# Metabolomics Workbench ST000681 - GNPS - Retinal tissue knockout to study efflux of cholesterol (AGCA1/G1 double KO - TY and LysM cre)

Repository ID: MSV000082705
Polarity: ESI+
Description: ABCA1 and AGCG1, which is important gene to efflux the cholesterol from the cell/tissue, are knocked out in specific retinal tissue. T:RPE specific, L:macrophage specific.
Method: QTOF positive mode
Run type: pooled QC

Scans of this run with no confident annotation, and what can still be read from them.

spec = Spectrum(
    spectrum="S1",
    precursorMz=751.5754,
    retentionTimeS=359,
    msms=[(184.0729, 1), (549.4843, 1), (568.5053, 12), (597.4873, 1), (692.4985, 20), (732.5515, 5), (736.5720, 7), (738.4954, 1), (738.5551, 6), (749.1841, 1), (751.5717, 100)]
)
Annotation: Likely the lipid SM 36:2;O2 (C41H81N2O6P, [M+Na]+).
Peaks:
- 751.5717 = precursor
- 692.4985 = C38H72NNaO6P+ loss of C3H9N

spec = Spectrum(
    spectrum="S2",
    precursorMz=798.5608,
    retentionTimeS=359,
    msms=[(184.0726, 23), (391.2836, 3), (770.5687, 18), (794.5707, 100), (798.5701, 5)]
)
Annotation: Ion formula probably C42H82NNaO9P+. This ion alone may not settle the call. Some main peaks are unassigned, so the spectrum may be mixed.

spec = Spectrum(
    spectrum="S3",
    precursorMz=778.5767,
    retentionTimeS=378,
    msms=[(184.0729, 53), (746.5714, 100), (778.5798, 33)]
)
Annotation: Ion formula probably C45H81NO7P+. Some main peaks are unassigned, so the spectrum may be mixed.

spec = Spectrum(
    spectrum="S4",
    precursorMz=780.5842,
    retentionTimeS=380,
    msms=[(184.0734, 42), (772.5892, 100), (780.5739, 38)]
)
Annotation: Ion formula probably C45H81NO7P+. The selected precursor is its M+2 isotope peak.

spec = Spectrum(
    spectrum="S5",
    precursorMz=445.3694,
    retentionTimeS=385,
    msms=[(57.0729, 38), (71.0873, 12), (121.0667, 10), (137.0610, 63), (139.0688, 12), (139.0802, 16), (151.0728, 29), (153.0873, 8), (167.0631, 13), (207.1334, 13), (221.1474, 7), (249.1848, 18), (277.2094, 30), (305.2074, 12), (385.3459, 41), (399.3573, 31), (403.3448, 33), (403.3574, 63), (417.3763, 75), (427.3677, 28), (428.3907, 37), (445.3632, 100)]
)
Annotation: Neutral losses: C2H2O to 403.3574, C2H4O2 to 385.3459.

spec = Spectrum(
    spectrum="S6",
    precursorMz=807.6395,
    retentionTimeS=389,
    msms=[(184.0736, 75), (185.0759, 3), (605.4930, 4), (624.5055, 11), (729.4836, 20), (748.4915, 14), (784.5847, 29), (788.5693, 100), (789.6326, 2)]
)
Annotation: Ion formula probably C47H88N2O6P+.

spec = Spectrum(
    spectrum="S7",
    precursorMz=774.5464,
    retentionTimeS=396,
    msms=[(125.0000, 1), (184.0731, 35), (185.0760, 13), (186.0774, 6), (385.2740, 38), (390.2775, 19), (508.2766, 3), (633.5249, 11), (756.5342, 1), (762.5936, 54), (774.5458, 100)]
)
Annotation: Ion formula C45H77NO7P+; adduct and structure open.
Peaks:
- 774.5458 = precursor
- 633.5249 = C43H69O3+ loss of C2H8NO4P
- 385.2740 = C25H37O3+
- 184.0731 = C5H15NO4P+

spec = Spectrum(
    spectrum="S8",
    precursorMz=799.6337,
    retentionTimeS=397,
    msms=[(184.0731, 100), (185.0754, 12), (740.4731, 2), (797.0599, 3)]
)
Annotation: Ion formula probably C45H88N2O7P+.
Peaks:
- 184.0731 = C5H15NO4P+

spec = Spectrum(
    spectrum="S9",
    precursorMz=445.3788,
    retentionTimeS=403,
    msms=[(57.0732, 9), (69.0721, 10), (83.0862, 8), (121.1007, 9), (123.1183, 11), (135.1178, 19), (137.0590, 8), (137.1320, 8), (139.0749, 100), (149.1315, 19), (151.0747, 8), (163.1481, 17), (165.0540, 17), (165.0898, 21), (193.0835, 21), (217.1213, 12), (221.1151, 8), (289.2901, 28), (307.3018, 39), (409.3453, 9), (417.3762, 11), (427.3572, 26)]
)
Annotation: Small ions: 163.1481 C12H19+, 137.1320 C10H17+, 121.1007 C9H13+, 83.0862 C6H11+.

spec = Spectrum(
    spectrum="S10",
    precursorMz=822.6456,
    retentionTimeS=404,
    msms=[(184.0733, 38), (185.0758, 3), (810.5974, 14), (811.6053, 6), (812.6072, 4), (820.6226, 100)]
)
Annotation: Ion formula probably C48H89NO7P+.

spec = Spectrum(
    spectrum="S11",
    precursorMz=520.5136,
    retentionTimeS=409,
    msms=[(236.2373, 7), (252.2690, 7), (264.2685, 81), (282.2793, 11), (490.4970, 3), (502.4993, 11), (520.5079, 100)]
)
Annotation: Likely the lipid Cer 34:1;O2 (C34H67NO3, [M+H-H2O]+).
Peaks:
- 520.5079 = precursor
- 502.4993 = C34H64NO+ loss of H2O
- 490.4970 = C33H64NO+ loss of CH2O
- 282.2793 = C18H36NO+
- 264.2685 = C18H34N+
- 252.2690 = C17H34N+
- 236.2373 = C16H30N+

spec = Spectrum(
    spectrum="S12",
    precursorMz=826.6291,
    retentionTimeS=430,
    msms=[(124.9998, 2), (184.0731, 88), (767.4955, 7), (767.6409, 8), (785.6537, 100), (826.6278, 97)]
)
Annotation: Ion formula probably C47H89NO8P+.

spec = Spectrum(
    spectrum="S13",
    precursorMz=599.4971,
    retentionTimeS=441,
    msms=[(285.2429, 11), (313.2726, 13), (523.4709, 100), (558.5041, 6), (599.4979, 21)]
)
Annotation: Candidate ion formulas, none certain: C34H67N2O6+, score 0.18.

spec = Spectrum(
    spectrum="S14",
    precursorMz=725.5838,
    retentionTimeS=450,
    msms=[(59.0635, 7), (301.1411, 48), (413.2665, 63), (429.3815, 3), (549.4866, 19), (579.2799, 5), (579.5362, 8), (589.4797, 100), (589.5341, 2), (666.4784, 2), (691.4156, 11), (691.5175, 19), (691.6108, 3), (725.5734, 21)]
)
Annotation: Ion formula probably C45H77N2O5+. This ion alone may not settle the call.
Peaks:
- 725.5734 = precursor
- 589.4797 = C37H65O5+ loss of C8H12N2
- 579.5362 = C37H71O4+ loss of C8H6N2O
- 549.4866 = C35H65O4+ loss of C10H12N2O
- 413.2665 = C26H37O4+

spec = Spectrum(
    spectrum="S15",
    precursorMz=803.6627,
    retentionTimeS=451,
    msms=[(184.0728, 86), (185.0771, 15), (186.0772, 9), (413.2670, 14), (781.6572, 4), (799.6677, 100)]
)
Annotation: Ion formula probably C45H92N2O7P+.
